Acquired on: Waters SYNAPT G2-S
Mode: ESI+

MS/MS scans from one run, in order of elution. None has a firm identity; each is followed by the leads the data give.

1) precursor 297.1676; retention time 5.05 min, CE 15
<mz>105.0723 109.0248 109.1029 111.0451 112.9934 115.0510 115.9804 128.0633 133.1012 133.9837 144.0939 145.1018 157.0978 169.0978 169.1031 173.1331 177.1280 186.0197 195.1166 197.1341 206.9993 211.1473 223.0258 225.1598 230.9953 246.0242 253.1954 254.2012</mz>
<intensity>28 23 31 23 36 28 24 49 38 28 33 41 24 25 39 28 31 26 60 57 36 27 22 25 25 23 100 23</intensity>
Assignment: Formula candidates: C20H25S+ (score 0.29, explains 55%). Low-mass fragments fit 173.1331 C13H17+, 145.1018 C11H13+, 133.1012 C10H13+. The spectrum may be mixed.

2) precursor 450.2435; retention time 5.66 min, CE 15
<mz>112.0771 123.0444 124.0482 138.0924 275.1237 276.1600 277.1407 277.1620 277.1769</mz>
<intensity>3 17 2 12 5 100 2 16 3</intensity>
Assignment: Formula candidates: C19H36N3O9+ (score 0.08, explains 97%). Low-mass fragments fit 138.0924 C8H12NO+. The spectrum may be mixed.

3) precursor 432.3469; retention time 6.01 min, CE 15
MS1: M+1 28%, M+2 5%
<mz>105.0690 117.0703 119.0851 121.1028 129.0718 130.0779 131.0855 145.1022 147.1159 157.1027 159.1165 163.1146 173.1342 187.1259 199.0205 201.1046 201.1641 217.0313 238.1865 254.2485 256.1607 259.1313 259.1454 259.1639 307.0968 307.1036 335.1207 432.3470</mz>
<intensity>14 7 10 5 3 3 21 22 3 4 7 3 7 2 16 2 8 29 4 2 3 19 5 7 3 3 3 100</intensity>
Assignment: Ion formula probably C27H46NO3+. Confidence 0.73.
Peaks: m/z 105.0690 C8H9+; m/z 117.0703 C9H9+; m/z 119.0851 C9H11+; m/z 131.0855 C10H11+; m/z 145.1022 C11H13+; m/z 147.1159 C11H15+; m/z 157.1027 C12H13+; m/z 159.1165 C12H15+; m/z 201.1641 C15H21+; m/z 254.2485 C16H32NO+; m/z 432.3470 precursor

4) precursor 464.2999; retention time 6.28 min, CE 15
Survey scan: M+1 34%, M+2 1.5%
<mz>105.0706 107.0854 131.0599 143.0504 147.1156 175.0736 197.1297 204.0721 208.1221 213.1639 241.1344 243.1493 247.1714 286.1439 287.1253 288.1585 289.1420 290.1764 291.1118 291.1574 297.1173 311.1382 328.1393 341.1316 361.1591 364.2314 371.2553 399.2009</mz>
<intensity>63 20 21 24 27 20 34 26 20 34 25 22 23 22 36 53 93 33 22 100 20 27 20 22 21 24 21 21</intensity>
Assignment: Low-mass fragments fit 107.0854 C8H11+, 105.0706 C8H9+.

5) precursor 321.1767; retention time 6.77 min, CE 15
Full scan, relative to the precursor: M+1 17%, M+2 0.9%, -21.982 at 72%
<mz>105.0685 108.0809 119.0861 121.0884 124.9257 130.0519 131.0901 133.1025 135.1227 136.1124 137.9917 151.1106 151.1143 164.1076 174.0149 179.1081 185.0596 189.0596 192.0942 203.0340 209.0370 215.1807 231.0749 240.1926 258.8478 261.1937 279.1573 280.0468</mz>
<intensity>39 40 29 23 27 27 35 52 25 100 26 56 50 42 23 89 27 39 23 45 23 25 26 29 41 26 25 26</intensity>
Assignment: Low-mass fragments fit 136.1124 C9H14N+, 133.1025 C10H13+, 119.0861 C9H11+, 108.0809 C7H10N+.

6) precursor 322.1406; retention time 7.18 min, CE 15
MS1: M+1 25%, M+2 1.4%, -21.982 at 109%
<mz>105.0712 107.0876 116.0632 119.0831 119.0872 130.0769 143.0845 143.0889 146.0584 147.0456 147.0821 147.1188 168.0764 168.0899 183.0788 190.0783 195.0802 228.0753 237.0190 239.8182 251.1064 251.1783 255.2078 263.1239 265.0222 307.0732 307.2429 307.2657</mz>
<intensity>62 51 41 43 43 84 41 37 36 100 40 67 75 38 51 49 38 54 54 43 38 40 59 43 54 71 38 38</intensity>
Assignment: Ion formula probably C18H19F3NO+. A better scan would help confirm this. Some main peaks are unassigned, so the spectrum may be mixed.

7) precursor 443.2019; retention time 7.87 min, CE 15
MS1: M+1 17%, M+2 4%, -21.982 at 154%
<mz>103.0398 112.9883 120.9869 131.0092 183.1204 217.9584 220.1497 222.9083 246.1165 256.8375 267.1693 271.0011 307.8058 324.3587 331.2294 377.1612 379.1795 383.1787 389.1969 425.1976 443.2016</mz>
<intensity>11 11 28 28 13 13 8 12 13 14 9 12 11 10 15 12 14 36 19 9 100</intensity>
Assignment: Losses from the precursor: C2H4O2 to 383.1787, C6H8O6 to 267.1693.

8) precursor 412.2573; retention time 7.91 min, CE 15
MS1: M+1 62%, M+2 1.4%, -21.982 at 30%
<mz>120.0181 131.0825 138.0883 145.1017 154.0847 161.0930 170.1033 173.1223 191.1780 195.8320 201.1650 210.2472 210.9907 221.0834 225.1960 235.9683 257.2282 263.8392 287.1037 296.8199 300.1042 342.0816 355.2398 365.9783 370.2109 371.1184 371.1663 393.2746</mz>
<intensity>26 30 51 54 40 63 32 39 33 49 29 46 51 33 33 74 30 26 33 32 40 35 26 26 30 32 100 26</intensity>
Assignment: Losses from the precursor: C3H6 to 370.2109. Low-mass fragments fit 145.1017 C11H13+.
